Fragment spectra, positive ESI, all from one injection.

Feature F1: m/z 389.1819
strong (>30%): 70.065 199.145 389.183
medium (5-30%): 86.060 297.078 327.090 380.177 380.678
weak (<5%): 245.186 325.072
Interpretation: By mass alone: 86.060 C4H8NO+, 70.065 C4H8N+. Commonly read as 70.065 (proline immonium), though other structures fit. Formula candidates: C19H25N4O5+ (59% of fragment height). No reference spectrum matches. Retention 1.0 min.

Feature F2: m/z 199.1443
strong (>30%): 199.144 [C10H19N2O2+ precursor]
medium (5-30%): 95.061 [C5H7N2+] 123.092 [C7H11N2+ loss of C3H8O2] 127.087 [C6H11N2O+ loss of C4H8O] 139.087 [C7H11N2O+ loss of C3H8O] 140.094 157.097 [C7H13N2O2+ loss of C3H6]
weak (<5%): 96.081 [C6H10N+] 131.082 [C5H11N2O2+ loss of C5H8] 165.139
Interpretation: Tentative composition C10H19N2O2+. Confidence 0.76. Retention 1.1 min.

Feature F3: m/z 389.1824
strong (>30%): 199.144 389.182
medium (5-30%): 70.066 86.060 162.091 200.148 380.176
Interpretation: By mass alone: 86.060 C4H8NO+, 70.066 C4H8N+. Commonly read as 70.066 (proline immonium), though other structures fit. Formula: undetermined. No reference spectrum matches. Retention 1.1 min.

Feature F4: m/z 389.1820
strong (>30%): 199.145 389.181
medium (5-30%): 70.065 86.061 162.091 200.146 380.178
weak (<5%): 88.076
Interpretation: By mass alone: 88.076 C4H10NO+, 86.061 C4H8NO+, 70.065 C4H8N+. Commonly read as 70.065 (proline immonium), though other structures fit. Formula candidates: C19H25N4O5+ (78% of fragment height). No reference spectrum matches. Retention 1.1 min.

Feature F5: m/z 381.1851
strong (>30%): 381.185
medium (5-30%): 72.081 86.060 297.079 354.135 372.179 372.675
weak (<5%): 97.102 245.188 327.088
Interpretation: By mass alone: 97.102 C7H13+, 86.060 C4H8NO+, 72.081 C4H10N+. Formula: undetermined. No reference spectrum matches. Retention 1.0 min.

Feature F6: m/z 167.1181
strong (>30%): 135.092 [C8H11N2+ loss of CH4O] 167.118 [C9H15N2O+ precursor]
medium (5-30%): 111.092 [C6H11N2+ loss of C3H4O] 125.071 [C6H9N2O+ loss of C3H6] 136.095 149.108 [C9H13N2+ loss of H2O]
weak (<5%): 95.061 107.060 150.115 165.139
Interpretation: Likely formula C9H14N2O ([M+H]+, ion C9H15N2O+). Confidence 0.87. Retention 1.1 min.

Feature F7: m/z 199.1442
strong (>30%): 199.144 [C10H19N2O2+ precursor]
medium (5-30%): 95.061 [C5H7N2+] 123.092 [C7H11N2+ loss of C3H8O2] 127.087 [C6H11N2O+ loss of C4H8O] 139.087 [C7H11N2O+ loss of C3H8O] 140.094 157.097 [C7H13N2O2+ loss of C3H6]
weak (<5%): 96.081 [C6H10N+] 131.082 [C5H11N2O2+ loss of C5H8] 165.139
Interpretation: Tentative composition C10H19N2O2+. Confidence 0.76. Retention 1.0 min.

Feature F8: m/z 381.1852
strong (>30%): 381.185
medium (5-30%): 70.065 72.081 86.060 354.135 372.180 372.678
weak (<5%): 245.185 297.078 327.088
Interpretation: By mass alone: 86.060 C4H8NO+, 72.081 C4H10N+, 70.065 C4H8N+. Commonly read as 70.065 (proline immonium), though other structures fit. Formula: undetermined. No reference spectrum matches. Retention 1.1 min.

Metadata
Source: Burkholderia cenocepacia
Instrument: impact II
Preparation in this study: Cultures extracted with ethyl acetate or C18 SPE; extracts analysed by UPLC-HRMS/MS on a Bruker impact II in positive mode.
Strain: K56-2
Extract: C18 SPE
Genotype: wild type
Medium: M9 minimal medium
Method: positive mode, impact II
Project: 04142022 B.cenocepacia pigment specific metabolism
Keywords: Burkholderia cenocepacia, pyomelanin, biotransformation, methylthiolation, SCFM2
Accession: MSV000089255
